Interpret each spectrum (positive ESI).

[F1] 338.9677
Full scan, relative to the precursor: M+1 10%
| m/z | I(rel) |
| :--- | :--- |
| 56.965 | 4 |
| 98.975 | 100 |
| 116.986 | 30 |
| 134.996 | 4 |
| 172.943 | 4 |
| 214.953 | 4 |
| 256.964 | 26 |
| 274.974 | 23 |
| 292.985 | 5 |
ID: Reads as inorganic or metal-containing ion. It comes off at 642 s. Energy setting: 35.

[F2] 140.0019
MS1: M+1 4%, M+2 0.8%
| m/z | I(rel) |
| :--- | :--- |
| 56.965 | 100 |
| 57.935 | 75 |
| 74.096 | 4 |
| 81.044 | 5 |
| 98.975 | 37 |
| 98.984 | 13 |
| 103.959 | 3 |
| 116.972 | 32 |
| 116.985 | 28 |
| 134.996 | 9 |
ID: Reads as inorganic or metal-containing ion. It comes off at 643 s. Energy setting: 35.

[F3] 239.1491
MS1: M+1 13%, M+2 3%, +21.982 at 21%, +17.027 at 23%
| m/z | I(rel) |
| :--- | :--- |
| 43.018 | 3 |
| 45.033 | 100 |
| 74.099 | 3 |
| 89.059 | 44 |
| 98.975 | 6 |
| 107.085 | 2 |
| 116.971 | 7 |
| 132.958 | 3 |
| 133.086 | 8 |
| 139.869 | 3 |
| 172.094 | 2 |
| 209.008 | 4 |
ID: [M+H]+ of C10H22O6; probably pentaethylene glycol, OCCOCCOCCOCCOCCO or a near isomer. It comes off at 643 s. Energy setting: 35.
Candidates for C10H22O6 [M+H]+, with the chance of each: pentaethylene glycol, OCCOCCOCCOCCOCCO 0.48; something else 0.52
Peak assignments: m/z 45.033 C2H5O+; m/z 89.059 C4H9O2+; m/z 133.086 C6H13O3+

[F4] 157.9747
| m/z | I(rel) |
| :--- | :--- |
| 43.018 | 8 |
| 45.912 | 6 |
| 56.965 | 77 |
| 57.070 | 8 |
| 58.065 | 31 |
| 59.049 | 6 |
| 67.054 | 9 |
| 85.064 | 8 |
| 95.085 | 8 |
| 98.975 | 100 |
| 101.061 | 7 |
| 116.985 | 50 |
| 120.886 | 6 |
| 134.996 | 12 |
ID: Reads as inorganic or metal-containing ion. The spectrum may be mixed. It comes off at 643 s. Energy setting: 35.

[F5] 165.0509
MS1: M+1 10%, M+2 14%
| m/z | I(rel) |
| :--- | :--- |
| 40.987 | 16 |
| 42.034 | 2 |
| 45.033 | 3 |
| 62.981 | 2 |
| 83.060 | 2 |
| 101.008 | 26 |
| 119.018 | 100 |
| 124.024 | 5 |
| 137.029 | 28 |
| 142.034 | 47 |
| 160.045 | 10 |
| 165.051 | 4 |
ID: Likely magnesium adduct ion: MgC6H9N2O2+. It comes off at 643 s. Energy setting: 35.

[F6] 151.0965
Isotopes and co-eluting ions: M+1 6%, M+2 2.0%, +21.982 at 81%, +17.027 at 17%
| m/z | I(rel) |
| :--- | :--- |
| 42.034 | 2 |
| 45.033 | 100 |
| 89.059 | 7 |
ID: Likely Triethylene glycol, OCCOCCOCCO (C6H14O4, [M+H]+). It comes off at 643 s. Energy setting: 35.
Candidates for C6H14O4 [M+H]+, with the chance of each: Triethylene glycol, OCCOCCOCCO 0.77; something else 0.23
Peak assignments: m/z 45.033 C2H5O+; m/z 89.059 C4H9O2+ (loss of C2H6O2)

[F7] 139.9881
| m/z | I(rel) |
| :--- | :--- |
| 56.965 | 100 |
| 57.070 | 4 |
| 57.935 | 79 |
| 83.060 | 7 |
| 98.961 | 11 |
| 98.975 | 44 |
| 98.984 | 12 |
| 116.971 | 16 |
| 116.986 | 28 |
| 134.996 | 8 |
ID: Reads as inorganic or metal-containing ion. The spectrum may be mixed. It comes off at 643 s. Energy setting: 35.

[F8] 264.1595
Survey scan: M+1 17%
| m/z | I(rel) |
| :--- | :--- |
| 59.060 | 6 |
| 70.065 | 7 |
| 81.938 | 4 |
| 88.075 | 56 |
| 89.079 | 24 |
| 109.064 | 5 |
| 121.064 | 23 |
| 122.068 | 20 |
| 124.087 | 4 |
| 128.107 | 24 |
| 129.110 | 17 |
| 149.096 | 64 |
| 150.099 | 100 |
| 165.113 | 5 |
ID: C15H22NO3+; most likely C15H21NO3 as [M+H]+. No structure assigned. It comes off at 644 s. Energy setting: 35.
Candidates for C15H21NO3 [M+H]+, with the chance of each: 1-(4-methoxyphenyl)-2-methyl-2-morpholin-4-ylpropan-1-one, COc1ccc(C(=O)C(C)(C)N2CCOCC2)cc1 0.27; 1-(3-methoxyphenyl)-2-methyl-2-morpholin-4-ylpropan-1-one, COc1cccc(C(=O)C(C)(C)N2CCOCC2)c1 0.05; 2-(4-methoxyphenyl)-2-methyl-1-morpholin-4-ylpropan-1-one, COc1ccc(C(C)(C)C(=O)N2CCOCC2)cc1 0.04; something else 0.64
Peak assignments: m/z 70.065 C4H8N+; m/z 88.075 C4H10NO+; m/z 109.064 C7H9O+; m/z 121.064 C8H9O+; m/z 128.107 C7H14NO+; m/z 149.096 C10H13O+

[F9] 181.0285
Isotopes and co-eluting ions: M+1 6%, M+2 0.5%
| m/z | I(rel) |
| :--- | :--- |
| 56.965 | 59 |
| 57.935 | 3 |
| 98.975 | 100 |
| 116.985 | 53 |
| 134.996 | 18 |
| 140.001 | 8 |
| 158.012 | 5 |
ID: Reads as inorganic or metal-containing ion. It comes off at 644 s. Energy setting: 35.

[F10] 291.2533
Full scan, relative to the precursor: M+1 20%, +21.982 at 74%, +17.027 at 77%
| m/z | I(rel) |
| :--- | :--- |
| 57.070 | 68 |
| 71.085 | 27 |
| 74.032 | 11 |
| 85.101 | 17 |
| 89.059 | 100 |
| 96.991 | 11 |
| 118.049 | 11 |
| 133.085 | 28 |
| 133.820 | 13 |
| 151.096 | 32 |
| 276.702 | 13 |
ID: [M+H]+ of C16H34O4; probably 2-[2-(2-decoxyethoxy)ethoxy]ethanol, CCCCCCCCCCOCCOCCOCCO or a near isomer. Likely class: Organooxygen compounds. It comes off at 644 s. Energy setting: 35.
Candidates for C16H34O4 [M+H]+, with the chance of each: 2-[2-(2-decoxyethoxy)ethoxy]ethanol, CCCCCCCCCCOCCOCCOCCO 0.71; something else 0.29
Peak assignments: m/z 57.070 C4H9+; m/z 71.085 C5H11+; m/z 85.101 C6H13+; m/z 151.096 C6H15O4+

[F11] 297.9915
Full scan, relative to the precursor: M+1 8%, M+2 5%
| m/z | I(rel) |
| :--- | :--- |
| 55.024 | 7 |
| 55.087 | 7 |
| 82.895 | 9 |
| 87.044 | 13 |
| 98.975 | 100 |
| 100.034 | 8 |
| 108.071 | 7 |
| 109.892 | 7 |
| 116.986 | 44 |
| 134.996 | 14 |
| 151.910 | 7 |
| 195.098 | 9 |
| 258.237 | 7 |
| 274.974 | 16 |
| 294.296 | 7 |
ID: Reads as inorganic or metal-containing ion. It comes off at 644 s. Energy setting: 35.

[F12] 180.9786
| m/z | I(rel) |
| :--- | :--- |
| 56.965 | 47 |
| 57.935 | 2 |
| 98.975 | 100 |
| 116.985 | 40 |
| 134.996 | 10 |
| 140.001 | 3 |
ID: Reads as inorganic or metal-containing ion. The spectrum may be mixed. It comes off at 645 s. Energy setting: 35.

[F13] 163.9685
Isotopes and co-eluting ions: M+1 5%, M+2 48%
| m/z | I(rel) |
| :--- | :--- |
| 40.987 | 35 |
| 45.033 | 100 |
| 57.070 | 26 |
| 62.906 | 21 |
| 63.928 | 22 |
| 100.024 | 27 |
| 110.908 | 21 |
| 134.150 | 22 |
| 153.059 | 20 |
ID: Formula: undetermined. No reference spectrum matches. It comes off at 645 s. Energy setting: 35.

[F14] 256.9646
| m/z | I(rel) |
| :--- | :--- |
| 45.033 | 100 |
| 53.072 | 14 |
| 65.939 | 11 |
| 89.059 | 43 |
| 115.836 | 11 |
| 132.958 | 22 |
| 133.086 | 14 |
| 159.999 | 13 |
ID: Low-mass fragments fit 45.033 C2H5O+. Formula: undetermined. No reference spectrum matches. It comes off at 645 s. Energy setting: 35.

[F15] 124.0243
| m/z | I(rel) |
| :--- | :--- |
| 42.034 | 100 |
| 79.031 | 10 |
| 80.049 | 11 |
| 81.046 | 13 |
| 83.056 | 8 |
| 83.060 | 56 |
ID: Formula: undetermined. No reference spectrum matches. The spectrum may be mixed. It comes off at 645 s. Energy setting: 35.

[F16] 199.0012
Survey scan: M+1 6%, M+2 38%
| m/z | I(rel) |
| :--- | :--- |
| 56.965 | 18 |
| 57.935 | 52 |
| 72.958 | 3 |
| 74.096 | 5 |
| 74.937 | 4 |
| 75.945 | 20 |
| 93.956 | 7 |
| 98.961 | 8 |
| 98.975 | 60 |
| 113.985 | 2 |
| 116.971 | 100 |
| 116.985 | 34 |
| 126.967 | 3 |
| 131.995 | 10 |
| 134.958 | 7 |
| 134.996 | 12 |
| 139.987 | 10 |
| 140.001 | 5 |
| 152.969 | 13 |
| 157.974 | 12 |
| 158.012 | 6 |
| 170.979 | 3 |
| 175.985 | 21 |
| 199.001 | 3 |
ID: Reads as inorganic or metal-containing ion. It comes off at 646 s. Energy setting: 35.

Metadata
Organism: Homo sapiens
MS platform: Thermo Orbitrap Fusion Lumos Tribrid
Study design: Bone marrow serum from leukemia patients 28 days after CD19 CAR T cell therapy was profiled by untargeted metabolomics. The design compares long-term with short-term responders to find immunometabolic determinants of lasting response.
Sample metadata: material: bone marrow serum; method: HILIC positive; clinical group: leukemia, long-term responder to CD19 CAR T therapy; treatment: CD19 CAR T cell therapy; time: day 28 after CAR T infusion
Title: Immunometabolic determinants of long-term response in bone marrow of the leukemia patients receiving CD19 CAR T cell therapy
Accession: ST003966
